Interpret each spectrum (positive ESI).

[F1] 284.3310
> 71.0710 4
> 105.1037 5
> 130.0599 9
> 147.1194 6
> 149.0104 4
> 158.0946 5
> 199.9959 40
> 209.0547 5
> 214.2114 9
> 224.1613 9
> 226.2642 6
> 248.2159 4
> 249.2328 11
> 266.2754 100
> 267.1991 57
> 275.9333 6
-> Ion formula probably C19H42N+. Retention time: 44.3 min.

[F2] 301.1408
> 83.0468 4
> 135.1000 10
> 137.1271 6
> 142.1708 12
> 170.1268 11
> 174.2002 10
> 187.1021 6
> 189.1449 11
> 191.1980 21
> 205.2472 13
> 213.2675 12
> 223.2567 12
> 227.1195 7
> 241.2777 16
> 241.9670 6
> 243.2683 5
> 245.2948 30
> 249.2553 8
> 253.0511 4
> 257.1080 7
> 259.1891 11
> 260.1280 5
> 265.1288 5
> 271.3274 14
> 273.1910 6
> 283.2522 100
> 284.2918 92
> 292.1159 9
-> Ion formula probably C16H22NaO4+. A better scan would help confirm this. Much of the strong signal is not assigned to this ion. Retention time: 44.4 min.

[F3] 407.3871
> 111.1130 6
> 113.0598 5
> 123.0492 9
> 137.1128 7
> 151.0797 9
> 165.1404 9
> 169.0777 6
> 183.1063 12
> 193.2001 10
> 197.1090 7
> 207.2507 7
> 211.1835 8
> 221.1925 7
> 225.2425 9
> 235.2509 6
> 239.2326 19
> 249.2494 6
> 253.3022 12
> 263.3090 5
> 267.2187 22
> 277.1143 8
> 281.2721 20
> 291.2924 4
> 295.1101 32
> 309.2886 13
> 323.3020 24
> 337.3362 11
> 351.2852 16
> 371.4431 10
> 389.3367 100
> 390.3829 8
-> Composition C27H51O2+; not identified further. A better scan would help confirm this. Much of the strong signal is not assigned to this ion. Retention time: 45.3 min.

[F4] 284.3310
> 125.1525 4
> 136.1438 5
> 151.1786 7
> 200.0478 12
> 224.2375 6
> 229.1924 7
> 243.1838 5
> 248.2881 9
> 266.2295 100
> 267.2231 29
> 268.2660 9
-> Ion formula probably C19H42N+. Much of the strong signal is not assigned to this ion. Retention time: 45.3 min.

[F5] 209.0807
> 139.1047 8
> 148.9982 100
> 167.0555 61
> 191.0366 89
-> Ion formula probably C11H13O4+. A better scan would help confirm this. Much of the strong signal is not assigned to this ion. Retention time: 45.8 min.

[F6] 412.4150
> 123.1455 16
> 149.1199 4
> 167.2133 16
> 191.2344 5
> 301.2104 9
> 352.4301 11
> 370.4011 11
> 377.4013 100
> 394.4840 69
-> Ion formula probably C26H54NO2+. Much of the strong signal is not assigned to this ion. Retention time: 45.9 min.

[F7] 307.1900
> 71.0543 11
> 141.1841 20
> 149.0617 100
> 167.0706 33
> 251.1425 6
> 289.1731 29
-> Composition C18H27O4+; not identified further. A better scan would help confirm this. Much of the strong signal is not assigned to this ion. Retention time: 46.0 min.

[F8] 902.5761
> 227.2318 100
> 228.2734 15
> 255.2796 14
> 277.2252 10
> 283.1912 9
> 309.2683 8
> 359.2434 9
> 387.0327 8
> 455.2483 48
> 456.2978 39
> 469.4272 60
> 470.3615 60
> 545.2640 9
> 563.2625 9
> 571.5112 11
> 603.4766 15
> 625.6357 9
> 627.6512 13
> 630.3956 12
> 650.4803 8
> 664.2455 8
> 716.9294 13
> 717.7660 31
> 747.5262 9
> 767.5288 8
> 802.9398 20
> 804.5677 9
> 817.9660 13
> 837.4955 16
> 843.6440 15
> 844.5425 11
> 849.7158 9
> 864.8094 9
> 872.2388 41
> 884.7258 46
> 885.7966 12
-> Ion formula probably C47H85NO13P+. Retention time: 46.8 min.

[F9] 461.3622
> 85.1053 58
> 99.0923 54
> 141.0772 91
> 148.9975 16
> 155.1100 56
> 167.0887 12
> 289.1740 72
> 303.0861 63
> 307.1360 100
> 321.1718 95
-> Fragments with one fitting formula: 141.0772 C5H9N4O+, 99.0923 C5H11N2+. Formula: undetermined. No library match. Retention time: 46.9 min.

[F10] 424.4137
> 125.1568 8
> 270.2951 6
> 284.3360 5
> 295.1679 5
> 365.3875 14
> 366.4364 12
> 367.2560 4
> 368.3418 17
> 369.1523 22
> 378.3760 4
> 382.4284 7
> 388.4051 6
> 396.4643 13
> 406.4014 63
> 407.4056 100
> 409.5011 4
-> Ion formula probably C27H54NO2+. A better scan would help confirm this. Much of the strong signal is not assigned to this ion. Retention time: 47.4 min.

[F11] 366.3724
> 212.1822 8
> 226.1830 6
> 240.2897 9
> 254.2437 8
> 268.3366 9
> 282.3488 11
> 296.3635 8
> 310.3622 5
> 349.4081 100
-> Composition C24H48NO+; not identified further. A better scan would help confirm this. Much of the strong signal is not assigned to this ion. Retention time: 47.7 min.

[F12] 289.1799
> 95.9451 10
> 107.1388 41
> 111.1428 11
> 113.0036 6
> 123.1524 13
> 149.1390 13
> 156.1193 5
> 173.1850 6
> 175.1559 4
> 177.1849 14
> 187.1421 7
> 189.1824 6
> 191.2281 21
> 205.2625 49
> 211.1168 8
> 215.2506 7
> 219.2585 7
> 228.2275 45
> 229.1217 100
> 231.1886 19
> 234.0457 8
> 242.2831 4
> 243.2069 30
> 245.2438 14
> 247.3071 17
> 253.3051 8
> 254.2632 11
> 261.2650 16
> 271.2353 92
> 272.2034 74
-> Ion formula probably C18H25O3+. Much of the strong signal is not assigned to this ion. Retention time: 47.7 min.

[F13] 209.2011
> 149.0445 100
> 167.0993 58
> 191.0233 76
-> Composition C13H25N2+; not identified further. A better scan would help confirm this. Much of the strong signal is not assigned to this ion. Retention time: 48.5 min.

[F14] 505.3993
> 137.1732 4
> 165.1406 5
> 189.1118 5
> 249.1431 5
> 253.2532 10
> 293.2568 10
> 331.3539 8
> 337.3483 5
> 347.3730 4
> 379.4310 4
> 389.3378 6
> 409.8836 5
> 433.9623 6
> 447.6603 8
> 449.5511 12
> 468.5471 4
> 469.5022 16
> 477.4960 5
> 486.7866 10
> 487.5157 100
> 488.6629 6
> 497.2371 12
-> Ion formula probably C30H53N2O4+. A better scan would help confirm this. Much of the strong signal is not assigned to this ion. Retention time: 49.9 min.

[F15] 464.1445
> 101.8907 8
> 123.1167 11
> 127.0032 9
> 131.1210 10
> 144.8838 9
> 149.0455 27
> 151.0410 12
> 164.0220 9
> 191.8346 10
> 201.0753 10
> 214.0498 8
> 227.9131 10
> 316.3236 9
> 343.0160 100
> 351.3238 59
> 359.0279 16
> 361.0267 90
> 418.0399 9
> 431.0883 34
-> Fragments with one fitting formula: 127.0032 C5H3O4+, 123.1167 C9H15+. Formula: undetermined. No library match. Retention time: 50.4 min.

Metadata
Species: Homo sapiens
MS platform: LTQ Orbitrap Velos
Study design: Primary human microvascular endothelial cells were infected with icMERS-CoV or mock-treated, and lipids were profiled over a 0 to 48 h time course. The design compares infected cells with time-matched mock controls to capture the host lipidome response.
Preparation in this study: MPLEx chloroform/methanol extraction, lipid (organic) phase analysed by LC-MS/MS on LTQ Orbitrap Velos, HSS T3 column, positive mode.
Time: 0 h
Material: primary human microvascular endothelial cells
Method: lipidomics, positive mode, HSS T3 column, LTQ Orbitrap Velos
Treatment: mock infection
Extract: MPLEx chloroform phase (lipids)
Dataset: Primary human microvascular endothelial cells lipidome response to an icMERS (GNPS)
